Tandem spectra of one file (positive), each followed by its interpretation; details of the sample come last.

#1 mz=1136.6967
177.1122/10 C8H17O4+
133.0860/54 C6H13O3+
131.0703/8 C6H11O3+
113.0597/3
107.0702/3
89.0598/100 C4H9O2+
87.0441/31 C4H7O2+
86.0966/7
70.0656/6
Result: [M+NH4]+ of C50H102O26; best candidate, uncertain: OCCOCCOCCOCCOCCOCCOCCOCCOCCOCCOCCOCCOCCOCCOCCOCCOCCOCCOCCOCCOCCOCCOCCOCCOCCO. tR 3.7 min.
Candidates for C50H102O26 [M+NH4]+, with the chance of each: OCCOCCOCCOCCOCCOCCOCCOCCOCCOCCOCCOCCOCCOCCOCCOCCOCCOCCOCCOCCOCCOCCOCCOCCOCCO: 0.66 | none of these: 0.34

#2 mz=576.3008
576.3003/100 C26H43N5NaO8+ precursor
544.2722/2
391.2013/3
390.2003/38 C18H29N3NaO5+
389.2173/2
372.1892/11
340.1629/2
203.1157/2 C10H16N2NaO+
168.0811/3 C12H10N+
136.0756/7 C8H10NO+
132.1020/3 C6H14NO2+
129.1021/25 C6H13N2O+
120.0810/19 C8H10N+
110.0711/8 C5H8N3+
102.0548/8 C4H8NO2+
101.0710/2 C4H9N2O+
89.0596/5 C4H9O2+
87.0999/2
86.0965/56 C5H12N+
84.0809/24 C5H10N+
84.0444/12 C4H6NO+
74.0602/6 C3H8NO+
72.0811/23 C4H10N+
70.0654/29 C4H8N+
69.0701/3 C5H9+
60.0560/2
60.0448/2 C2H6NO+
56.0499/3 C3H6N+
Result: Ion formula probably C26H43N5NaO8+. Another ion of the same compound would help confirm this. tR 4.0 min.

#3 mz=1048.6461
177.1122/12 C8H17O4+
175.0967/4
133.0860/56 C6H13O3+
131.0703/6 C6H11O3+
117.0910/4
89.0598/100 C4H9O2+
87.0442/28 C4H7O2+
73.0651/3
Result: [M+NH4]+ of C46H94O24; best candidate, uncertain: OCCOCCOCCOCCOCCOCCOCCOCCOCCOCCOCCOCCOCCOCCOCCOCCOCCOCCOCCOCCOCCOCCOCCO. tR 3.7 min.
Candidates for C46H94O24 [M+NH4]+, with the chance of each: OCCOCCOCCOCCOCCOCCOCCOCCOCCOCCOCCOCCOCCOCCOCCOCCOCCOCCOCCOCCOCCOCCOCCO: 0.67 | none of these: 0.33

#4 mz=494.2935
494.2935/20 C27H44NO5S+ precursor
415.3401/12
414.3367/100 C27H44NO2+
397.3299/3
396.3262/29 C27H42NO+
Result: Ion C27H44NO5S+, likely [M+H]+ of C27H43NO5S; structure open. tR 4.0 min.

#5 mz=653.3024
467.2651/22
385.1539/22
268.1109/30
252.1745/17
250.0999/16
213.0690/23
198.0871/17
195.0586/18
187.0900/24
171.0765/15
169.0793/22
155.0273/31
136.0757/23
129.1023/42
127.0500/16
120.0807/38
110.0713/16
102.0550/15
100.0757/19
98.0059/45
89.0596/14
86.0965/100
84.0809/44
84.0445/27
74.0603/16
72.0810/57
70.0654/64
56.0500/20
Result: Low-mass fragments fit 171.0765 C7H11N2O3+, 136.0757 C8H10NO+, 129.1023 C6H13N2O+, 127.0500 C5H7N2O2+, 120.0807 C8H10N+, 110.0713 C5H8N3+, 102.0550 C4H8NO2+, 100.0757 C5H10NO+, 89.0596 C4H9O2+, 86.0965 C5H12N+, 84.0809 C5H10N+, 84.0445 C4H6NO+, 74.0603 C3H8NO+, 72.0810 C4H10N+, 70.0654 C4H8N+, 56.0500 C3H6N+. tR 3.8 min.

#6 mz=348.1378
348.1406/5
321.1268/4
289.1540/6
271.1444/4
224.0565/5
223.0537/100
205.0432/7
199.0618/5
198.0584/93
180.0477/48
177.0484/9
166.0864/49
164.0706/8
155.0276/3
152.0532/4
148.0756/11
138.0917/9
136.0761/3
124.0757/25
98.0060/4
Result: Tentative formulas, best first: C17H22N3O3S+ (score 0.59, explains 94%). If right, neutral C17H21N3O3S, [M+H]+. If C17H22N3O3S+: assigned ions: 321.1268 C16H21N2O3S+, 289.1540 C16H21N2O3+, 271.1444 C16H19N2O2+, 223.0537 C10H11N2O2S+, 205.0432 C10H9N2OS+, 198.0584 C9H12NO2S+, 180.0477 C9H10NOS+, 177.0484 C9H9N2S+, 166.0864 C9H12NO2+, 164.0706 C9H10NO2+, 152.0532 C8H10NS+, 148.0756 C9H10NO+, 138.0917 C8H12NO+, 124.0757 C7H10NO+. tR 4.0 min.

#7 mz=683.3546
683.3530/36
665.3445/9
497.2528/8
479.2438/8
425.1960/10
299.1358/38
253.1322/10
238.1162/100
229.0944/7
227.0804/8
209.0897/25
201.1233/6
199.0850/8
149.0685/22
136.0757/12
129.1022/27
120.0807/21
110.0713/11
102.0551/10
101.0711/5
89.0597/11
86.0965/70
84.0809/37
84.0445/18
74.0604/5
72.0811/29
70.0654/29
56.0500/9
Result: Low-mass fragments fit 136.0757 C8H10NO+, 129.1022 C6H13N2O+, 120.0807 C8H10N+, 110.0713 C5H8N3+, 102.0551 C4H8NO2+, 101.0711 C4H9N2O+, 89.0597 C4H9O2+, 86.0965 C5H12N+, 84.0809 C5H10N+, 84.0445 C4H6NO+, 74.0604 C3H8NO+, 72.0811 C4H10N+, 70.0654 C4H8N+, 56.0500 C3H6N+. Tentative formulas, best first: C37H51N2O10+ (score 0.38, explains 93%); C38H47N6O6+ (score 0.11, explains 100%). tR 4.0 min.

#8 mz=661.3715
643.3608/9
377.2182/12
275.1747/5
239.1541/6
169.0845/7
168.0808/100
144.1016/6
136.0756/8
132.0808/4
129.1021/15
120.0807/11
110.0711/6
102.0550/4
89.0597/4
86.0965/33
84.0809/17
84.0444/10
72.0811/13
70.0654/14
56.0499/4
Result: Low-mass fragments fit 136.0756 C8H10NO+, 129.1021 C6H13N2O+, 120.0807 C8H10N+, 110.0711 C5H8N3+, 86.0965 C5H12N+, 84.0809 C5H10N+, 84.0444 C4H6NO+, 72.0811 C4H10N+, 70.0654 C4H8N+. tR 4.0 min.

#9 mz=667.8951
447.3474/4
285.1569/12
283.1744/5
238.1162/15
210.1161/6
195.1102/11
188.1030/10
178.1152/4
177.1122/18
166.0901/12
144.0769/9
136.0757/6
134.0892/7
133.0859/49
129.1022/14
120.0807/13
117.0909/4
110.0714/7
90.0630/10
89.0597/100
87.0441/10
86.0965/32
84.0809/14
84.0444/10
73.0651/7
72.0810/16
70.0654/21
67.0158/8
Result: Low-mass fragments fit 144.0769 C5H10N3O2+, 136.0757 C8H10NO+, 133.0859 C6H13O3+, 129.1022 C6H13N2O+, 120.0807 C8H10N+, 110.0714 C5H8N3+, 89.0597 C4H9O2+, 87.0441 C4H7O2+, 86.0965 C5H12N+, 84.0809 C5H10N+, 84.0444 C4H6NO+, 73.0651 C4H9O+, 72.0810 C4H10N+, 70.0654 C4H8N+. tR 3.8 min.

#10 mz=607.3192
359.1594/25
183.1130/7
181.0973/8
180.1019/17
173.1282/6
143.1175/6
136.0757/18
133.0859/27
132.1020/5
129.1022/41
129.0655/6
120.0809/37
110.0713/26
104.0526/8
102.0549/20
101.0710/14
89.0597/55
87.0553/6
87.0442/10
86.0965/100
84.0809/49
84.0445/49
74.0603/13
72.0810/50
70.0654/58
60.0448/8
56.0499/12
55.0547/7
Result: Low-mass fragments fit 136.0757 C8H10NO+, 133.0859 C6H13O3+, 132.1020 C6H14NO2+, 129.1022 C6H13N2O+, 129.0655 C5H9N2O2+, 120.0809 C8H10N+, 110.0713 C5H8N3+, 102.0549 C4H8NO2+, 101.0710 C4H9N2O+, 89.0597 C4H9O2+, 87.0553 C3H7N2O+, 87.0442 C4H7O2+, 86.0965 C5H12N+, 84.0809 C5H10N+, 84.0445 C4H6NO+, 74.0603 C3H8NO+, 72.0810 C4H10N+, 70.0654 C4H8N+, 60.0448 C2H6NO+, 56.0499 C3H6N+, 55.0547 C4H7+. tR 3.7 min.

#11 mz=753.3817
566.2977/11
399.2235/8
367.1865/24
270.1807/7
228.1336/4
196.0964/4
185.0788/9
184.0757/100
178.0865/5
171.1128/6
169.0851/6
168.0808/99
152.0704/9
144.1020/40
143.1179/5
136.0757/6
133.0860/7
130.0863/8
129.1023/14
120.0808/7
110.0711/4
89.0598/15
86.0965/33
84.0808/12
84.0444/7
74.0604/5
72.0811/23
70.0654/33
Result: Low-mass fragments fit 171.1128 C8H15N2O2+, 152.0704 C8H10NO2+, 144.1020 C7H14NO2+, 143.1179 C7H15N2O+, 136.0757 C8H10NO+, 133.0860 C6H13O3+, 130.0863 C6H12NO2+, 129.1023 C6H13N2O+, 120.0808 C8H10N+, 89.0598 C4H9O2+, 86.0965 C5H12N+, 84.0808 C5H10N+, 84.0444 C4H6NO+, 72.0811 C4H10N+, 70.0654 C4H8N+. tR 3.7 min.

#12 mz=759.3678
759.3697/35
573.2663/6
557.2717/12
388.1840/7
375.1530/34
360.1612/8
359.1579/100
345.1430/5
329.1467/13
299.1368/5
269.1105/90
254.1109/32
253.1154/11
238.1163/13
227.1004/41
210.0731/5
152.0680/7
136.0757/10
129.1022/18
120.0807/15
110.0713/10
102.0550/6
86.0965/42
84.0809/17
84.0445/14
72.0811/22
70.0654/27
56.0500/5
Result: Low-mass fragments fit 136.0757 C8H10NO+, 129.1022 C6H13N2O+, 120.0807 C8H10N+, 110.0713 C5H8N3+, 102.0550 C4H8NO2+, 86.0965 C5H12N+, 84.0809 C5H10N+, 84.0445 C4H6NO+, 72.0811 C4H10N+, 70.0654 C4H8N+. tR 3.8 min.

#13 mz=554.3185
368.2352/5
367.2343/63
283.1743/6 C12H27O7+
210.1167/6
196.1443/19 C10H18N3O+
188.1043/9
179.1179/11 C10H15N2O+
177.1124/19 C8H17O4+
166.0901/8
146.0961/13 C10H12N+
144.1019/42 C7H14NO2+
144.0771/9 C5H10N3O2+
133.0860/57 C6H13O3+
130.0863/10 C6H12NO2+
129.1021/11 C6H13N2O+
124.0809/6
120.0807/15 C8H10N+
102.0676/8
90.0630/6
89.0597/100 C4H9O2+
87.0441/13 C4H7O2+
86.0965/31 C5H12N+
84.0809/11 C5H10N+
80.0546/9
73.0650/6 C4H9O+
73.0286/15 C3H5O2+
72.0810/10 C4H10N+
70.0654/10 C4H8N+
Result: Ion C26H44N5O8+, likely [M+H]+ of C26H43N5O8; structure open. Class: Carboxylic acids and derivatives. A better scan would help confirm this. tR 4.0 min.

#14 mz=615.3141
615.3153/67 C33H44N4NaO6+ precursor
492.2453/11 C26H35N3NaO5+
491.2372/18 C26H34N3NaO5+•
490.2313/28
367.1591/12
366.1535/45
365.1471/27
327.1678/9
325.1521/30
322.1634/10
321.1572/10
315.1670/17
313.1516/29
307.1410/8
281.1618/10
202.0838/100 C10H13NNaO2+
190.0838/33 C9H13NNaO2+
189.0759/13 C8H13O5+
188.0684/8 C9H11NNaO2+
148.0733/31 C7H11NNaO+
146.0577/15 C7H9NNaO+
133.0859/16
129.1022/8 C6H13N2O+
89.0597/32
86.0965/22 C5H12N+
84.0808/10 C5H10N+
72.0810/10 C4H10N+
70.0654/10 C4H8N+
Result: [M+Na]+ of C33H44N4O6; best candidate, uncertain: Urobilinogen, CCC1=C(C)C(Cc2[nH]c(Cc3[nH]c(CC4NC(=O)C(C)=C4CC)c(C)c3CCC(=O)O)c(CCC(=O)O)c2C)NC1=O. tR 3.9 min.
Candidates for C33H44N4O6 [M+Na]+, with the chance of each: Urobilinogen, CCC1=C(C)C(Cc2[nH]c(Cc3[nH]c(CC4NC(=O)C(C)=C4CC)c(C)c3CCC(=O)O)c(CCC(=O)O)c2C)NC1=O: 0.63 | CCC1=C(C)C(Cc2[nH]c(Cc3[nH]c(CC4NC(=O)C(CC)=C4C)c(C)c3CCC(=O)O)c(CCC(=O)O)c2C)NC1=O: 0.04 | none of these: 0.33

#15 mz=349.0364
349.0368/100 C12H14KN4O4S+ precursor
320.0014/10
277.2154/26
250.1590/32
169.0796/30 C8H13N2S+
168.0650/9 C8H10NO3+
147.1175/8
138.0370/60 C7H8NS+
135.1167/10
129.1020/29
124.0756/42 C7H10NO+
121.1008/23 C9H13+
120.0808/54 C8H10N+
110.0714/13 C5H8N3+
109.1014/13 C8H13+
95.0855/10 C7H11+
93.0701/14 C7H9+
86.0965/64
84.0810/56 C5H10N+
84.0445/8 C4H6NO+
81.0700/13 C6H9+
74.0602/9 C3H8NO+
72.0809/49 C4H10N+
70.0653/70 C4H8N+
69.0702/8 C5H9+
67.0546/10 C5H7+
60.0563/9
60.0450/10 C2H6NO+
Result: Likely Sulfadimethoxine, COc1cc(NS(=O)(=O)c2ccc(N)cc2)nc(OC)n1 (C12H14N4O4S, [M+K]+). Class: Benzene and substituted derivatives. Another ion of the same compound would help confirm this. tR 3.6 min.

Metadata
Organism: Homo sapiens
Instrument: Q Exactive
Study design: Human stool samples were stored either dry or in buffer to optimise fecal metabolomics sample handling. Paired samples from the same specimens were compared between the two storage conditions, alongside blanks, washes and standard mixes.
Treatment: stored in buffer
Material: stool
Method: C18 RP UHPLC positive, Q Exactive
Study: Neurogerm Core buffer-stored samples.
Accession: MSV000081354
